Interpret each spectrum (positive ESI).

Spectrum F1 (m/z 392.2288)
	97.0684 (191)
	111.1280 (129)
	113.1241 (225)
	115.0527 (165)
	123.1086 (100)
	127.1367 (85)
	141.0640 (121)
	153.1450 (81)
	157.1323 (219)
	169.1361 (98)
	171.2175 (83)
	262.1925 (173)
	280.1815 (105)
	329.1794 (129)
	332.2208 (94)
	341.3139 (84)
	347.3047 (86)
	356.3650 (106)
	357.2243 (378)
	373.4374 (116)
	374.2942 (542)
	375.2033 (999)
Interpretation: Best ion formula, uncertain: C18H34NO8+. The call may need more than this one scan. Much of the strong signal is not assigned to this ion. RT = 116 s

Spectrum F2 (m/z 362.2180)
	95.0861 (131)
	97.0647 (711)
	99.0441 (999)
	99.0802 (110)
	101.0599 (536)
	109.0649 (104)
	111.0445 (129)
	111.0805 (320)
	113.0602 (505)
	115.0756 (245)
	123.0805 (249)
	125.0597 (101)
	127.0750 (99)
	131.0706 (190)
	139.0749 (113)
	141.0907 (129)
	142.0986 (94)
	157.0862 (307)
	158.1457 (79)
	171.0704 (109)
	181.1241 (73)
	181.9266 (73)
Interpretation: Ion C17H32NO7+, likely [M+NH4]+ of C17H28O7; structure open. Estimated probability 0.78. RT = 121 s.
Fragment ions: 157.0862 = C8H13O3+; 141.0907 = C8H13O2+; 139.0749 = C8H11O2+; 131.0706 = C6H11O3+; 127.0750 = C7H11O2+; 125.0597 = C7H9O2+; 123.0805 = C8H11O+; 115.0756 = C6H11O2+; 113.0602 = C6H9O2+; 111.0805 = C7H11O+; 111.0445 = C6H7O2+; 109.0649 = C7H9O+; 101.0599 = C5H9O2+; 99.0802 = C6H11O+; 99.0441 = C5H7O2+; 97.0647 = C6H9O+; 95.0861 = C7H11+

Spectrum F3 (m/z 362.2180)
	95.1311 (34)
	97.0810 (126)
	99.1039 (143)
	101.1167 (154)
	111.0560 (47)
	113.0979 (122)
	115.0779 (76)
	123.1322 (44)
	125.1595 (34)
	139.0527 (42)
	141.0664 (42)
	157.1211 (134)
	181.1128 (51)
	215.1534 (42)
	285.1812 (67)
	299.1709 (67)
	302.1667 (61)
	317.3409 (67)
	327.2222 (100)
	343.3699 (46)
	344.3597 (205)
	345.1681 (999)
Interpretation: The ion is C17H32NO7+. A better scan would help confirm this. Much of the strong signal is not assigned to this ion. RT = 121 s

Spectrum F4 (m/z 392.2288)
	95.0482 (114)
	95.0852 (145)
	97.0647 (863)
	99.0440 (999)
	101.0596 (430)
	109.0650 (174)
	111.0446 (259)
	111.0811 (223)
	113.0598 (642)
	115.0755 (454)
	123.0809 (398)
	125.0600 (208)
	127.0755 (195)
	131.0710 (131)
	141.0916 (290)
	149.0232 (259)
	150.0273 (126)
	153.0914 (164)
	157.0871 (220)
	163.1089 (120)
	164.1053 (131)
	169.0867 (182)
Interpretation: Best ion formula, uncertain: C18H34NO8+. Estimated probability 0.64. RT = 123 s.
Fragment ions: 169.0867 = C9H13O3+; 157.0871 = C8H13O3+; 153.0914 = C9H13O2+; 149.0232 = C8H5O3+; 141.0916 = C8H13O2+; 131.0710 = C6H11O3+; 127.0755 = C7H11O2+; 125.0600 = C7H9O2+; 123.0809 = C8H11O+; 115.0755 = C6H11O2+; 113.0598 = C6H9O2+; 111.0811 = C7H11O+; 111.0446 = C6H7O2+; 109.0650 = C7H9O+; 101.0596 = C5H9O2+; 99.0440 = C5H7O2+; 97.0647 = C6H9O+; 95.0852 = C7H11+

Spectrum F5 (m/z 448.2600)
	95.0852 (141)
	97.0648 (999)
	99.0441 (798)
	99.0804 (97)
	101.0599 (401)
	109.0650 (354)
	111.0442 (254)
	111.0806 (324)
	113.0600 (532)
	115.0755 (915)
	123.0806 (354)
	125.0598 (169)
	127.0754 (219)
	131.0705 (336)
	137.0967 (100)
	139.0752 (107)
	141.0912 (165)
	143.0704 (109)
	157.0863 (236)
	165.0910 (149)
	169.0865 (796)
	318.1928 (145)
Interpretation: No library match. Formula candidates: C27H34N3O3+ (100% of fragment height). If right, neutral C27H33N3O3, [M+H]+. Assuming C27H34N3O3+: fragment formulas: 169.0865 C9H13O3+, 165.0910 C10H13O2+, 157.0863 C8H13O3+, 143.0704 C7H11O3+, 141.0912 C8H13O2+, 139.0752 C8H11O2+, 137.0967 C9H13O+, 131.0705 C6H11O3+, 127.0754 C7H11O2+, 125.0598 C7H9O2+, 123.0806 C8H11O+, 115.0755 C6H11O2+, 113.0600 C6H9O2+, 111.0806 C7H11O+, 111.0442 C6H7O2+, 109.0650 C7H9O+, 101.0599 C5H9O2+, 99.0804 C6H11O+, 99.0441 C5H7O2+, 97.0648 C6H9O+, 95.0852 C7H11+. RT = 124 s

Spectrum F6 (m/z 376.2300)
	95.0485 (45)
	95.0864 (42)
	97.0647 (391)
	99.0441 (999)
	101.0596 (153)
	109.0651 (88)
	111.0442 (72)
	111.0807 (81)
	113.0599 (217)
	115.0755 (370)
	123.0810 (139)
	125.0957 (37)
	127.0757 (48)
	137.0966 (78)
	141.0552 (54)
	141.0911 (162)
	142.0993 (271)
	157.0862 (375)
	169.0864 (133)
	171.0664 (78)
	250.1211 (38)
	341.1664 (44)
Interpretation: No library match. Formula candidates: C16H35NNaO7+ (95% of fragment height). If right, neutral C16H35NO7, [M+Na]+. Assuming C16H35NNaO7+: peaks explained: 171.0664 C8H11O4+, 169.0864 C9H13O3+, 157.0862 C8H13O3+, 141.0911 C8H13O2+, 141.0552 C7H9O3+, 137.0966 C9H13O+, 127.0757 C7H11O2+, 123.0810 C8H11O+, 115.0755 C6H11O2+, 113.0599 C6H9O2+, 111.0807 C7H11O+, 111.0442 C6H7O2+, 109.0651 C7H9O+, 101.0596 C5H9O2+, 99.0441 C5H7O2+, 97.0647 C6H9O+, 95.0864 C7H11+, 95.0485 C6H7O+. RT = 125 s

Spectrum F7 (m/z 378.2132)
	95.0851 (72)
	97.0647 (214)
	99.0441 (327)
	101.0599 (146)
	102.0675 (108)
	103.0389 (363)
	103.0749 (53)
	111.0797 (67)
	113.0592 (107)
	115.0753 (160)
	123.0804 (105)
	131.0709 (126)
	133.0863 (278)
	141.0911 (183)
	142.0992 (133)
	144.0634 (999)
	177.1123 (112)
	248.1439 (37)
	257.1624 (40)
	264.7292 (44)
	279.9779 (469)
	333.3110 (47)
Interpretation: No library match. Formula: undetermined. By mass alone: 133.0863 C6H13O3+, 131.0709 C6H11O3+, 103.0389 C4H7O3+, 101.0599 C5H9O2+, 95.0851 C7H11+. Often a marker: 133.0863 (polyethylene glycol unit); isomers are possible. RT = 132 s

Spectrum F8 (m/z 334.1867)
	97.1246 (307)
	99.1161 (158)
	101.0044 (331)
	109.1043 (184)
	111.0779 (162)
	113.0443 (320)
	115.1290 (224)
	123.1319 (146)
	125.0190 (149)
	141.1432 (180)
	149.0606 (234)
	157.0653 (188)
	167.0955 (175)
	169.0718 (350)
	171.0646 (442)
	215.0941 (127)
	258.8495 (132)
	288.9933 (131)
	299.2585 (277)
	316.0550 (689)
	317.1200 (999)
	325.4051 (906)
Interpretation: The ion is C15H28NO7+. A better scan would help confirm this. Much of the strong signal is not assigned to this ion. RT = 133 s

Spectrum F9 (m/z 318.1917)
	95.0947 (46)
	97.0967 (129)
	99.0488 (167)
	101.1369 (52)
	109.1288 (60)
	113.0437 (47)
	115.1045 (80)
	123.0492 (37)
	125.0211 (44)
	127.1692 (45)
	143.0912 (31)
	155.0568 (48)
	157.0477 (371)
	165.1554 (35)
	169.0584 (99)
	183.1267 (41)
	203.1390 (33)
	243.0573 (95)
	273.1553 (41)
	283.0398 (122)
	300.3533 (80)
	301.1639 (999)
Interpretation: Ion C15H28NO6+, likely [M+NH4]+ of C15H24O6; structure open. A better scan would help confirm this. Estimated probability 0.84. RT = 134 s.
Fragment ions: 301.1639 = C15H25O6+ (loss of NH3)
Possible structures for C15H24O6 [M+NH4]+ (probability): 10% CC=COC1C(C2COC(C)(C)O2)OC2OC(C)(C)OC21; 90% something else

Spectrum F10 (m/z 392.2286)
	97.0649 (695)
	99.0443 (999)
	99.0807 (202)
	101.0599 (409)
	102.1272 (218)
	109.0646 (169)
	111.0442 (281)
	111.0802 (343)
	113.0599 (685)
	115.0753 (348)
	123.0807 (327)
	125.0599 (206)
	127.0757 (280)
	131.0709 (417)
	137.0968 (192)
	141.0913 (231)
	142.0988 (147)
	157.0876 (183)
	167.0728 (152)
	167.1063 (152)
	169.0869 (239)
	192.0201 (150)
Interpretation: Best ion formula, uncertain: C18H34NO8+. Estimated probability 0.64. RT = 140 s.
Fragment ions: 169.0869 = C9H13O3+; 167.1063 = C10H15O2+; 167.0728 = C12H9N+•; 141.0913 = C8H13O2+; 137.0968 = C9H13O+; 131.0709 = C6H11O3+; 127.0757 = C7H11O2+; 125.0599 = C7H9O2+; 123.0807 = C8H11O+; 115.0753 = C6H11O2+; 113.0599 = C6H9O2+; 111.0802 = C7H11O+; 111.0442 = C6H7O2+; 109.0646 = C7H9O+; 101.0599 = C5H9O2+; 99.0807 = C6H11O+; 99.0443 = C5H7O2+; 97.0649 = C6H9O+

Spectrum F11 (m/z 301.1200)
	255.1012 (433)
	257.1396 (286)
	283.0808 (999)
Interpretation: The ion is C16H17N2O4+. A better scan would help confirm this. Much of the strong signal is not assigned to this ion. RT = 141 s

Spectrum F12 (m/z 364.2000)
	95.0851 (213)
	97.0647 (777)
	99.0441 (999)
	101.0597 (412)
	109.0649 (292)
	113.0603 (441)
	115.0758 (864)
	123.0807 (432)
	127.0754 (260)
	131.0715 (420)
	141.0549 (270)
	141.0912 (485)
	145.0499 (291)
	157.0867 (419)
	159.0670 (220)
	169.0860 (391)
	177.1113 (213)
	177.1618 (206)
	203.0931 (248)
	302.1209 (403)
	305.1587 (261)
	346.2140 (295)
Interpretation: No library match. Formula: undetermined. By mass alone: 157.0867 C8H13O3+, 141.0912 C8H13O2+, 141.0549 C7H9O3+, 123.0807 C8H11O+, 115.0758 C6H11O2+, 113.0603 C6H9O2+, 109.0649 C7H9O+, 95.0851 C7H11+. RT = 141 s

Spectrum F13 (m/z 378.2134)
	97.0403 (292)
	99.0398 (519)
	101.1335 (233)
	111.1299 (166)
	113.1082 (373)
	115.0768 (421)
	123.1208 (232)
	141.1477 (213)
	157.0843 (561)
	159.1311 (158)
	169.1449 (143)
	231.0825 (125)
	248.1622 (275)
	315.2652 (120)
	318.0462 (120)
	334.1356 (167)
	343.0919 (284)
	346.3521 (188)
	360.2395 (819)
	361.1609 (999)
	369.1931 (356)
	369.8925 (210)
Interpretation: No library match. Formula: undetermined. By mass alone: 169.1449 C8H17N4+, 113.1082 C6H13N2+, 97.0403 C4H5N2O+. RT = 143 s

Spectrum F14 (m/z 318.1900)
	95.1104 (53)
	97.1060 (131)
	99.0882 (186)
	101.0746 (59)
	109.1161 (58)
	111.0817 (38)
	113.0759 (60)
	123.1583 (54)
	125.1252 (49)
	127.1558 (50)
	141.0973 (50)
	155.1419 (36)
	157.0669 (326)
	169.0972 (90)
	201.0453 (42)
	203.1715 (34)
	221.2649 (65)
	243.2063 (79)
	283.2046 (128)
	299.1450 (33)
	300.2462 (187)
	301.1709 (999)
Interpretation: The ion is C15H28NO6+. A better scan would help confirm this. Much of the strong signal is not assigned to this ion. RT = 144 s

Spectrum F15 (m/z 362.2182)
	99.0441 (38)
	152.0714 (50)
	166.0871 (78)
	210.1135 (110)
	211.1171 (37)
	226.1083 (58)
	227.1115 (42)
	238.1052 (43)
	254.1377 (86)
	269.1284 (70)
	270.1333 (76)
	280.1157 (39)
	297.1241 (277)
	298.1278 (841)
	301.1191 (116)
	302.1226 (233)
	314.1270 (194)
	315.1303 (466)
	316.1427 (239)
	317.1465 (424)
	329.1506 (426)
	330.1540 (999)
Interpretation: The ion is C17H32NO7+. A better scan would help confirm this. Much of the strong signal is not assigned to this ion. RT = 144 s

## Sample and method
Mass spectrometer: LTQ Velos ETD
Run type: pooled QC
Method: LC-MS/MS lipidomics, positive mode
Title: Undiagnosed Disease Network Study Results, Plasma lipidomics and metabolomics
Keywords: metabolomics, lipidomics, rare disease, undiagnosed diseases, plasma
